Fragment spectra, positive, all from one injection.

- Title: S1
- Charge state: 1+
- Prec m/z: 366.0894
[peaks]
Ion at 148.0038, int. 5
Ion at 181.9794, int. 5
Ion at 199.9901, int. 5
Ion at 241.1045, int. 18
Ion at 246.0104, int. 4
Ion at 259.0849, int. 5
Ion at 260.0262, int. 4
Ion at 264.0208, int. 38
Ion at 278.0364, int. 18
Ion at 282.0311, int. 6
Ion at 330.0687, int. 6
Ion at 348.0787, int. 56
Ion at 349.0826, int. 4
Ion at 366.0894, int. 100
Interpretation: Neutral losses: H2O to 348.0787, 2 H2O to 330.0687. Ranked ion formulas (unconfirmed): C18H18ClFNO4+ (score 0.10, explains 83%). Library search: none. tR 26 s.

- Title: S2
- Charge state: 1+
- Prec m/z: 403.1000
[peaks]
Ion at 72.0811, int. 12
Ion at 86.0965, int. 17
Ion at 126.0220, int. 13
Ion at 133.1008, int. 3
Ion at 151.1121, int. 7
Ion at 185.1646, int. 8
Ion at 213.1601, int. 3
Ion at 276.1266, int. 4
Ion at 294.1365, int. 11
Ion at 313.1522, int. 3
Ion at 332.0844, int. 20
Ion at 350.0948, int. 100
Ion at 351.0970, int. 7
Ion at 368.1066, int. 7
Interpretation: Low-mass fragments fit 151.1121 C10H15O+, 86.0965 C5H12N+, 72.0811 C4H10N+. Commonly read as 86.0965 (leucine or isoleucine immonium), though other structures fit. No formula scored well. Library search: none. tR 49 s.

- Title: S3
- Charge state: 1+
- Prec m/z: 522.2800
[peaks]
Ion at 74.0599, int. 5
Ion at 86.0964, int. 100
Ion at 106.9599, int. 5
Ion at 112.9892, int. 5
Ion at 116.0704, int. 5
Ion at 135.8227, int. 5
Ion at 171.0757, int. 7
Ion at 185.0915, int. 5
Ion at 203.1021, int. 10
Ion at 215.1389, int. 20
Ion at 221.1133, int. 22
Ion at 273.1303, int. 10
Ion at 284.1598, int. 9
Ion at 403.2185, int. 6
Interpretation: Low-mass fragments fit 171.0757 C7H11N2O3+, 116.0704 C5H10NO2+, 86.0964 C5H12N+, 74.0599 C3H8NO+. Commonly read as 86.0964 (leucine or isoleucine immonium), though other structures fit. Ranked ion formulas (unconfirmed): C26H40N3O8+ (score 0.34, explains 84%). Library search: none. tR 54 s.

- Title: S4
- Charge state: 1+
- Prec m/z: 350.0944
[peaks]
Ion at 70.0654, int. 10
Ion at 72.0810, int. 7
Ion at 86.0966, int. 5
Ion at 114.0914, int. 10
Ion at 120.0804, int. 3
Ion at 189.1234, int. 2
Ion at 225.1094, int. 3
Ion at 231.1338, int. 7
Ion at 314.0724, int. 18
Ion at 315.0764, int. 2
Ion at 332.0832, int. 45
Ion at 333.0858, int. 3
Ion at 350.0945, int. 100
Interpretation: Neutral losses: H2O to 332.0832. Low-mass fragments fit 120.0804 C8H10N+, 114.0914 C6H12NO+, 86.0966 C5H12N+, 72.0810 C4H10N+, 70.0654 C4H8N+. Commonly read as 70.0654 (proline immonium), though other structures fit. No formula scored well. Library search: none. tR 34 s.

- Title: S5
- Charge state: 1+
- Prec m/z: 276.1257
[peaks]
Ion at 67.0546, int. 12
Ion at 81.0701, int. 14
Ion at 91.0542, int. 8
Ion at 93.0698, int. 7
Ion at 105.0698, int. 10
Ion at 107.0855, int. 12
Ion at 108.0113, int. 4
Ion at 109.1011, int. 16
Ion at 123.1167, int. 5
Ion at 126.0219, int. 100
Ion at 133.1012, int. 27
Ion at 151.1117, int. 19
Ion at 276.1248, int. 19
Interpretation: Tentatively the lipid FA 10:1;O amide of taurine (C12H23NO5S, [M+H-H2O]+). tR 59 s.
Peak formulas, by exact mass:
  67.0546 C5H7+
  81.0701 C6H9+ (loss of C6H13NO4S)
  91.0542 C7H7+ (loss of C5H15NO4S)
  93.0698 C7H9+ (loss of C5H13NO4S)
  105.0698 C8H9+ (loss of C4H13NO4S)
  107.0855 C8H11+ (loss of C4H11NO4S)
  109.1011 C8H13+ (loss of C4H9NO4S)
  123.1167 C9H15+ (loss of C3H7NO4S)
  126.0219 C2H8NO3S+ (loss of C10H14O)
  133.1012 C10H13+ (loss of C2H9NO4S)
  151.1117 C10H15O+ (loss of C2H7NO3S)
  276.1248 C12H22NO4S+ (precursor)

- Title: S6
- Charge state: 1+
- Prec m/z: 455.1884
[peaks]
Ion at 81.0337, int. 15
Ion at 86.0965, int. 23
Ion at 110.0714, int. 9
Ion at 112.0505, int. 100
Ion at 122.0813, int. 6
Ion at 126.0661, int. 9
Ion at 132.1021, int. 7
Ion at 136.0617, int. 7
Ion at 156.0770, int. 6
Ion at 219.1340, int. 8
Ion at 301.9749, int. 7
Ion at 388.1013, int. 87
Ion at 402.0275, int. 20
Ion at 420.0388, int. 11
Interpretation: C18H27N6O8+; most likely C9H13N3O4 as [2M+H]+. No structure assigned. Another ion of the same compound would help confirm this. tR 22 s.
Peak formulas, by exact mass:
  81.0337 C5H5O+
  86.0965 C5H12N+
  110.0714 C5H8N3+
  112.0505 C4H6N3O+
  122.0813 C4H12NO3+
  126.0661 C5H8N3O+
  132.1021 C6H14NO2+
  136.0617 C5H6N5+
  156.0770 C6H10N3O2+
  219.1340 C9H19N2O4+

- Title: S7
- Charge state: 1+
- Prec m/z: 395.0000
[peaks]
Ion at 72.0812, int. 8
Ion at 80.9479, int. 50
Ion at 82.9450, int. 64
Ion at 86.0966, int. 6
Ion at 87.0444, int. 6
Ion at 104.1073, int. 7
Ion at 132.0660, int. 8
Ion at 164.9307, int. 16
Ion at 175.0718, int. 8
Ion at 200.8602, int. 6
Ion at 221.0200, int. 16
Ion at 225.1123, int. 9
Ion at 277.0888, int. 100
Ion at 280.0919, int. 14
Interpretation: Low-mass fragments fit 132.0660 C5H10NO3+, 104.1073 C5H14NO+, 87.0444 C4H7O2+, 86.0966 C5H12N+, 72.0812 C4H10N+. No formula scored well. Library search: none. tR 21 s.

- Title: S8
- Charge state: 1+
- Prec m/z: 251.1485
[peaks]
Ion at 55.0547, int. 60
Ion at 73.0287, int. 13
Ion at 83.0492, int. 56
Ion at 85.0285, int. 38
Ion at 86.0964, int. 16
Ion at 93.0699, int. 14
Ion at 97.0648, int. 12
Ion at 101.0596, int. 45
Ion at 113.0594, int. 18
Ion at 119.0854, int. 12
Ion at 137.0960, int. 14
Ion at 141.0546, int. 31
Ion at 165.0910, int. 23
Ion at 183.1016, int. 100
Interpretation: Low-mass fragments fit 101.0596 C5H9O2+, 86.0964 C5H12N+, 73.0287 C3H5O2+, 55.0547 C4H7+. Commonly read as 86.0964 (leucine or isoleucine immonium), though other structures fit. No formula scored well. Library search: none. tR 41 s.

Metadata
Source given for the study: environmental samples
Acquired on: Q Exactive
Preparation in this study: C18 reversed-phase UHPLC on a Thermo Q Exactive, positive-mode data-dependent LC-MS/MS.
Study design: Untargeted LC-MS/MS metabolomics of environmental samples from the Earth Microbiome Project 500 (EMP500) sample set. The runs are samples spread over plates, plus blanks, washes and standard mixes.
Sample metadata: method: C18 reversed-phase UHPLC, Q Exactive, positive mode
Title: EMP 500 Metabolomics
Keywords: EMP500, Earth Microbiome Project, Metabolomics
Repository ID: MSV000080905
